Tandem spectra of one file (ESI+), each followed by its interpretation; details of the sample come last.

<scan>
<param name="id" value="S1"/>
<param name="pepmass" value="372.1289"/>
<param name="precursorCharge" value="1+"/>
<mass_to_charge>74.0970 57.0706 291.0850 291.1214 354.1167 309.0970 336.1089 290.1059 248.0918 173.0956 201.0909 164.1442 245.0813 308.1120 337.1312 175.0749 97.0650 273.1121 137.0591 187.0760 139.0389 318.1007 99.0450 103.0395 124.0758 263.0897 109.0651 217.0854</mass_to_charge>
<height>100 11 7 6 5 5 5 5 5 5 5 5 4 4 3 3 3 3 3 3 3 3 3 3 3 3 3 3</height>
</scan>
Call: Best ion formula, uncertain: C16H22NO9+. (p = 0.79). Eluted at 2.4 min.
Peaks:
- 57.0706 C4H9+
- 74.0970 C4H12N+
- 164.1442 C11H18N+
- 173.0956 C12H13O+ loss of C4H9NO8
- 201.0909 C13H13O2+ loss of C3H9NO7
- 245.0813 C14H13O4+ loss of C2H9NO5
- 248.0918 C13H14NO4+ loss of C3H8O5
- 309.0970 C15H17O7+ loss of CH5NO2
- 336.1089 C16H18NO7+ loss of 2 H2O

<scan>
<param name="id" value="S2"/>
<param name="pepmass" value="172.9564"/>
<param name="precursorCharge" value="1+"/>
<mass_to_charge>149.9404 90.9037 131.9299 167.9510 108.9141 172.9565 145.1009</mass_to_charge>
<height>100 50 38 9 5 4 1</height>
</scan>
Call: Reads as inorganic or metal-containing ion. (p = 0.80). Eluted at 2.5 min.

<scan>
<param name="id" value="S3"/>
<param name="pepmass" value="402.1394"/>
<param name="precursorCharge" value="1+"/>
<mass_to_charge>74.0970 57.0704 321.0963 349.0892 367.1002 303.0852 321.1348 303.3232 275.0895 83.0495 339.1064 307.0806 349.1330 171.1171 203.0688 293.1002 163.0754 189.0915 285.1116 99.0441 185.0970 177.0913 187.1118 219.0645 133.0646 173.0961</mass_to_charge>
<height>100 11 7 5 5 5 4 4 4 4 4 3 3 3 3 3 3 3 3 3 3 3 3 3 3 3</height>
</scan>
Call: Best ion formula, uncertain: C17H24NO10+. Another ion of the same compound would help confirm this. (p = 0.85). Eluted at 2.5 min.
Peaks:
- 57.0704 C4H9+

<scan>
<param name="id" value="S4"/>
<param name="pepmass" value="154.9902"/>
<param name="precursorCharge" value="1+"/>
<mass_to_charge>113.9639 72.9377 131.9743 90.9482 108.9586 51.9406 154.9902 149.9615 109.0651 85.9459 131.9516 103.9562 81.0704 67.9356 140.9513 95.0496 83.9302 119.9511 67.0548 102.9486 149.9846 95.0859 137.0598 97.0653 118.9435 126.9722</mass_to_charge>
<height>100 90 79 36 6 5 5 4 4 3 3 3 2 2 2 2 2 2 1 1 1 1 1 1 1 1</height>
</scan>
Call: Reads as inorganic or metal-containing ion. (p = 0.80). Eluted at 2.5 min.

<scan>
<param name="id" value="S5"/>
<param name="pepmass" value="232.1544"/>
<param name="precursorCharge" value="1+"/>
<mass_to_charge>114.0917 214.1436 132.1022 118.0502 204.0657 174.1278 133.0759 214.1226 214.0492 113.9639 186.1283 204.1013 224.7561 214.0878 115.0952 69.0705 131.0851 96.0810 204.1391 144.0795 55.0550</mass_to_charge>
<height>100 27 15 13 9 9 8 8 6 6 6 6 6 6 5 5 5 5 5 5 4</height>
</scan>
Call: Ion formula C11H22NO4+; adduct and structure open. A better scan would help confirm this. (p = 0.97). Eluted at 2.5 min.
Peaks:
- 55.0550 C4H7+ loss of C7H15NO4
- 69.0705 C5H9+ loss of C6H13NO4
- 96.0810 C6H10N+ loss of C5H12O4
- 114.0917 C6H12NO+ loss of C5H10O3
- 118.0502 C4H8NO3+ loss of C7H14O
- 131.0851 C10H11+ loss of CH11NO4
- 132.1022 C6H14NO2+ loss of C5H8O2
- 214.1436 C11H20NO3+ loss of H2O

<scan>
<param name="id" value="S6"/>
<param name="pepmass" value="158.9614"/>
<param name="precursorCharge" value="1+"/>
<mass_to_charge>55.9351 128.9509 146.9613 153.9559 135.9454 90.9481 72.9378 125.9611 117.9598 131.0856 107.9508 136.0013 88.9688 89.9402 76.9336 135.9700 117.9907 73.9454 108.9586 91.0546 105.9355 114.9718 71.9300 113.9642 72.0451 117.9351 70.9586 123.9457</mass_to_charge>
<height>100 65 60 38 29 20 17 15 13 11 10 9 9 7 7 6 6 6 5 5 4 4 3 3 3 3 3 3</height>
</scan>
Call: Reads as inorganic or metal-containing ion. (p = 0.80). Eluted at 2.5 min.

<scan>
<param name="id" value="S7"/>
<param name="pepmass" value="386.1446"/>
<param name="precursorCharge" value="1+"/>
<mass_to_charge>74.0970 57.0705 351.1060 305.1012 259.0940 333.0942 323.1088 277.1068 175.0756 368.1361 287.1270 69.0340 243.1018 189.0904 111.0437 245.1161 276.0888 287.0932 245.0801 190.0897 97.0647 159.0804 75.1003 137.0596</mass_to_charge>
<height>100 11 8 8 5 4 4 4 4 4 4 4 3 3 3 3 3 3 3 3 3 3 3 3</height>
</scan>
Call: Best ion formula, uncertain: C17H24NO9+. A better scan would help confirm this. (p = 0.77). Eluted at 2.5 min.
Peaks:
- 57.0705 C4H9+

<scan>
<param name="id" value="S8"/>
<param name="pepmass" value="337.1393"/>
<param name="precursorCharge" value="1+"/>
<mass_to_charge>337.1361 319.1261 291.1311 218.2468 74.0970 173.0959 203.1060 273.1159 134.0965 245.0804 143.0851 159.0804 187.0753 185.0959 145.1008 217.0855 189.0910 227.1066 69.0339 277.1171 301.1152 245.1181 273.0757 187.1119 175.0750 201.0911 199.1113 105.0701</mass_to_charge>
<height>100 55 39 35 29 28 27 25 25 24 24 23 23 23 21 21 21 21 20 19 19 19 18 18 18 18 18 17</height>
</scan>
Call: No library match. No confident formula. By mass alone: 159.0804 C11H11O+, 134.0965 C9H12N+, 105.0701 C8H9+, 74.0970 C4H12N+, 69.0339 C4H5O+. Eluted at 2.5 min.

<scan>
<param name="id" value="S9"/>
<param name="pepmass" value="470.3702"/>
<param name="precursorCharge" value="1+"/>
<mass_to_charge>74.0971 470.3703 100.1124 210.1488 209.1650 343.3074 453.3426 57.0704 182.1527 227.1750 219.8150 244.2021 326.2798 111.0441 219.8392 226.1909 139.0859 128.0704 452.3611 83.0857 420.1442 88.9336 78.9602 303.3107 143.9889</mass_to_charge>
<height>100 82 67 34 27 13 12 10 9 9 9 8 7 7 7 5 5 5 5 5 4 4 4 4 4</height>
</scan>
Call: Ion C24H48N5O4+, likely [M+H]+ of C24H47N5O4; structure open. (p = 0.86). Eluted at 2.5 min.
Peaks:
- 57.0704 C4H9+
- 74.0971 C4H12N+
- 83.0857 C6H11+
- 100.1124 C6H14N+
- 111.0441 C6H7O2+
- 128.0704 C6H10NO2+
- 209.1650 C12H21N2O+
- 210.1488 C12H20NO2+
- 244.2021 C12H26N3O2+
- 343.3074 C18H39N4O2+ loss of C6H9NO2
- 452.3611 C24H46N5O3+ loss of H2O
- 470.3703 C24H48N5O4+ precursor

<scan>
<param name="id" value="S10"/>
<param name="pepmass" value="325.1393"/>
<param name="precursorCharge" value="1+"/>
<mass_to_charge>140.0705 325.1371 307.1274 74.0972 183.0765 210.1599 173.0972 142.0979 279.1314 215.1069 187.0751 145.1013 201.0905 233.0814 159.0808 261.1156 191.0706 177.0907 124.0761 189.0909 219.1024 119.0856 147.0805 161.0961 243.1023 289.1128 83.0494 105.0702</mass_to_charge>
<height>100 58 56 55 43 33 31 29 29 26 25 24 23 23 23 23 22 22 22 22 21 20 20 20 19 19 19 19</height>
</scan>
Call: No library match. No confident formula. By mass alone: 161.0961 C11H13O+, 147.0805 C10H11O+, 145.1013 C11H13+, 142.0979 C6H12N3O+, 124.0761 C7H10NO+, 119.0856 C9H11+, 105.0702 C8H9+, 83.0494 C5H7O+. Eluted at 2.6 min.

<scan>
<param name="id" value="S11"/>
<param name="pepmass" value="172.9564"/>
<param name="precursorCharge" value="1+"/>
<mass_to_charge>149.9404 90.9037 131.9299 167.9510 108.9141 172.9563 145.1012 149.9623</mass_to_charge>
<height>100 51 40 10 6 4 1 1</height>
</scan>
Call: Reads as inorganic or metal-containing ion. (p = 0.80). Eluted at 2.6 min.

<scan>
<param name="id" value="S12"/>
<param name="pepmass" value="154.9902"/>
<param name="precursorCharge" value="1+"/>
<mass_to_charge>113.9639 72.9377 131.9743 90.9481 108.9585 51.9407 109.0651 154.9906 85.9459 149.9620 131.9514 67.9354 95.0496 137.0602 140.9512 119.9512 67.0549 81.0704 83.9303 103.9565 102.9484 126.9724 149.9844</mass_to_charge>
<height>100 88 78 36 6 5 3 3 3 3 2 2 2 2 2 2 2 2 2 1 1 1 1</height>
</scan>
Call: Reads as inorganic or metal-containing ion. (p = 0.80). Eluted at 2.6 min.

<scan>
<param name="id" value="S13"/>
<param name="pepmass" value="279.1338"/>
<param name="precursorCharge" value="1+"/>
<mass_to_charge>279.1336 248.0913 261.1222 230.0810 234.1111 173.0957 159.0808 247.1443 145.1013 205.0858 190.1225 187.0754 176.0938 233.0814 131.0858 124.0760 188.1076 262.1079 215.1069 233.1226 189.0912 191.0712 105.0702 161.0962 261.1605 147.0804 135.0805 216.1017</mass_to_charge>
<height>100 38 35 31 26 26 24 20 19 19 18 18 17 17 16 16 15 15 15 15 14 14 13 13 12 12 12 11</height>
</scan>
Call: Best ion formula, uncertain: C14H19N2O4+. (p = 0.79). Eluted at 2.6 min.
Peaks:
- 105.0702 C8H9+ loss of C6H10N2O4
- 124.0760 C7H10NO+ loss of C7H9NO3
- 131.0858 C10H11+ loss of C4H8N2O4
- 135.0805 C9H11O+ loss of C5H8N2O3
- 145.1013 C11H13+ loss of C3H6N2O4
- 147.0804 C10H11O+ loss of C4H8N2O3
- 159.0808 C11H11O+ loss of C3H8N2O3
- 161.0962 C11H13O+ loss of C3H6N2O3
- 173.0957 C12H13O+ loss of C2H6N2O3
- 187.0754 C12H11O2+ loss of C2H8N2O2
- 188.1076 C12H14NO+ loss of C2H5NO3
- 189.0912 C12H13O2+ loss of C2H6N2O2
- 190.1225 C12H16NO+ loss of C2H3NO3
- 191.0712 C11H11O3+ loss of C3H8N2O
- 205.0858 C12H13O3+ loss of C2H6N2O
- 216.1017 C13H14NO2+ loss of CH5NO2
- 230.0810 C13H12NO3+ loss of CH7NO
- 233.0814 C13H13O4+ loss of CH6N2
- 262.1079 C14H16NO4+ loss of NH3
- 279.1336 C14H19N2O4+ precursor

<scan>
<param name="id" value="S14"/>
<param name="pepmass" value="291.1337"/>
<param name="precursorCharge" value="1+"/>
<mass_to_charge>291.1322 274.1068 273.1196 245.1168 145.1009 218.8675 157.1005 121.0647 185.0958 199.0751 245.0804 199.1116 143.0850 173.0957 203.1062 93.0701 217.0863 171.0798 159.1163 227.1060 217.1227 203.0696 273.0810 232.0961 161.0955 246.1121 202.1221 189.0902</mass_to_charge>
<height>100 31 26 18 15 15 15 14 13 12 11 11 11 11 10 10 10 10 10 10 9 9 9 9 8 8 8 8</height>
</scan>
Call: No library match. No confident formula. Neutral losses: NH3 to 274.1068, CH3NO to 246.1121. By mass alone: 121.0647 C8H9O+, 93.0701 C7H9+. Eluted at 2.7 min.

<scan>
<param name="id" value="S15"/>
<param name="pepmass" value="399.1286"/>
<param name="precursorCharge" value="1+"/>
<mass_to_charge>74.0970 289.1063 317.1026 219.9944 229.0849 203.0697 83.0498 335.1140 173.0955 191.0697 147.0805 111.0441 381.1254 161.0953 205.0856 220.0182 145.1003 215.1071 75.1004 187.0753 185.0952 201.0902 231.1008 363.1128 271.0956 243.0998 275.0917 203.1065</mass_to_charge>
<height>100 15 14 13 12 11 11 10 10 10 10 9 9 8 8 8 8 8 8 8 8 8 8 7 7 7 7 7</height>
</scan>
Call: Best ion formula, uncertain: C18H23O10+. A better scan would help confirm this. Some main peaks are unassigned, so the spectrum may be mixed. Eluted at 2.7 min.

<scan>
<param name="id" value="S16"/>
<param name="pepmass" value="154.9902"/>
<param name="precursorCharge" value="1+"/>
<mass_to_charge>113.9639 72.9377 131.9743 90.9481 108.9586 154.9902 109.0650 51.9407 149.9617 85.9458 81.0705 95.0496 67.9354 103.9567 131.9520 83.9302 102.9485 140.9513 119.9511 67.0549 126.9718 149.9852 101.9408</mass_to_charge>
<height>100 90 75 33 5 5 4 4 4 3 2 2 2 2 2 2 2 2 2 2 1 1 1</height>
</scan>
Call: Reads as inorganic or metal-containing ion. (p = 0.80). Eluted at 2.7 min.

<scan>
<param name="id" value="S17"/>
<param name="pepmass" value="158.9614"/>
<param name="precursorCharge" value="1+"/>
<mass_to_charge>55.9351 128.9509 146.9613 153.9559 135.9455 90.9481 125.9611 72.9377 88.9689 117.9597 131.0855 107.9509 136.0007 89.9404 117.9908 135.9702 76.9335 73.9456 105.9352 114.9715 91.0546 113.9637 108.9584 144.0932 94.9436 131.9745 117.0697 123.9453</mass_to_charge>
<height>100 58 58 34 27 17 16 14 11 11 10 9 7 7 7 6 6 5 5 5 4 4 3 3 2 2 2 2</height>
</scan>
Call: Reads as inorganic or metal-containing ion. (p = 0.80). Eluted at 2.7 min.

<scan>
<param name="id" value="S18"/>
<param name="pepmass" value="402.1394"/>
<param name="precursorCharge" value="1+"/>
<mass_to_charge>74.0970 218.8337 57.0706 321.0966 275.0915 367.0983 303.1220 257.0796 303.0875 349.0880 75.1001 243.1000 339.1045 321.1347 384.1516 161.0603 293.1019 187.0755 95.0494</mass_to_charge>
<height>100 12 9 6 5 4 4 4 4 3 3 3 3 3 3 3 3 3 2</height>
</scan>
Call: Best ion formula, uncertain: C17H24NO10+. Another ion of the same compound would help confirm this. (p = 0.67). Eluted at 2.8 min.
Peaks:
- 57.0706 C4H9+
- 275.0915 C15H15O5+ loss of C2H9NO5

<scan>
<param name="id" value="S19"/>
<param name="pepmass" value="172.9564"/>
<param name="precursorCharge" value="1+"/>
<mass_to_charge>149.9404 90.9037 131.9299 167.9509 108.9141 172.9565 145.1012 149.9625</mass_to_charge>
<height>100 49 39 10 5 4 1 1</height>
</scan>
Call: Reads as inorganic or metal-containing ion. (p = 0.80). Eluted at 2.8 min.

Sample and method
Source given for the study: environmental samples
Instrument: Q Exactive
Setting: shipboard incubation experiment
Method: LC-MS/MS positive mode, Q Exactive
Material: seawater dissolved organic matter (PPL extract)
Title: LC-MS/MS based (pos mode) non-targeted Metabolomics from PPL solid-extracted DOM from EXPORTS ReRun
